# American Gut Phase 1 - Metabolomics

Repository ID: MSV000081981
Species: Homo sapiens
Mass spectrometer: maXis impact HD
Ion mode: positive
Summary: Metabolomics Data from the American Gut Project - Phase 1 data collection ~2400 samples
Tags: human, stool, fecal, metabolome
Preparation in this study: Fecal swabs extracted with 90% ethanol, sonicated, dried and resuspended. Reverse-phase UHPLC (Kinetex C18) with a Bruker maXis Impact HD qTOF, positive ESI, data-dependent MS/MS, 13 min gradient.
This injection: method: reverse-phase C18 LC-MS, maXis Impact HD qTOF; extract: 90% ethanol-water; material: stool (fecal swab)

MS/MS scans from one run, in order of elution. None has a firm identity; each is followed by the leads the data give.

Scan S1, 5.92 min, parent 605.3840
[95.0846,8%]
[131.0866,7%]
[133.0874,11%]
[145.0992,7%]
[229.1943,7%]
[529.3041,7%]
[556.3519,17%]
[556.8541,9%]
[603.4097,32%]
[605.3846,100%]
Ion formula probably C29H58NaO11+. Another ion of the same compound would help confirm this.

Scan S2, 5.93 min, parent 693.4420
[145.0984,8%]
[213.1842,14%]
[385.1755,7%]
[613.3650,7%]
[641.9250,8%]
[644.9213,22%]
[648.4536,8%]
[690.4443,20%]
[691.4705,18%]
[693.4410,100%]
Unassigned.

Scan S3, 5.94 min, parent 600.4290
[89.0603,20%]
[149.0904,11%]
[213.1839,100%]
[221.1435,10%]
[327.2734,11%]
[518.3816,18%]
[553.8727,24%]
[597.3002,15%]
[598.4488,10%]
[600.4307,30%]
C29H62NO11+; most likely C29H58O11 as [M+NH4]+. No structure assigned. A better scan would help confirm this. Confidence 0.84.
Structure candidates for C29H58O11 [M+NH4]+, most likely first: CCCCCCCCCCC(=O)OCCOCCOCCOCCOCCOCCOCCOCCOCCO (in silico), p=15%; none of these, p=85%
Peak assignments: 600.4307 C29H62NO11+ precursor; 213.1839 C13H25O2+; 89.0603 C4H9O2+

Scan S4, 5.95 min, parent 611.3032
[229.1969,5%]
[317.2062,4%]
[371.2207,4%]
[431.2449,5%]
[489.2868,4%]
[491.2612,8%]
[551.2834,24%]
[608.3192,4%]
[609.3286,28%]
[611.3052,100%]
Ion formula probably C29H48NaO12+. A better scan would help confirm this. Confidence 0.86.
Peak assignments: 611.3052 C29H48NaO12+ precursor; 371.2207 C21H32NaO4+; 317.2062 C18H30NaO3+

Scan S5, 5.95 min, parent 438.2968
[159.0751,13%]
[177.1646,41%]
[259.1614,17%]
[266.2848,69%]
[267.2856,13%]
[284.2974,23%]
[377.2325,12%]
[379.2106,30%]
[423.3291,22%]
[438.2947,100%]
Ion formula probably C21H45NO6P+.

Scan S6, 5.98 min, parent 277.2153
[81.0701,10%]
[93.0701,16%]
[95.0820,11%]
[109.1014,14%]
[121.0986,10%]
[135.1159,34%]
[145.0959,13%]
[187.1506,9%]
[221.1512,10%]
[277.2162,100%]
The ion is C18H29O2+.

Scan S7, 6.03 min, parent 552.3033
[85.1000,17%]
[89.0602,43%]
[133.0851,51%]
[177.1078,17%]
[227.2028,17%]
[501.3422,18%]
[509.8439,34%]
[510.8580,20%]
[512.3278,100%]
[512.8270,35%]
Ion formula probably C25H46NO12+. Much of the strong signal is not assigned to this ion.

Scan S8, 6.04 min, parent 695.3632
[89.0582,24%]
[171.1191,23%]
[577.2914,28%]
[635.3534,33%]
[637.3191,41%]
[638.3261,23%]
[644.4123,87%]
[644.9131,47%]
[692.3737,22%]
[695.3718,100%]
Not annotated.
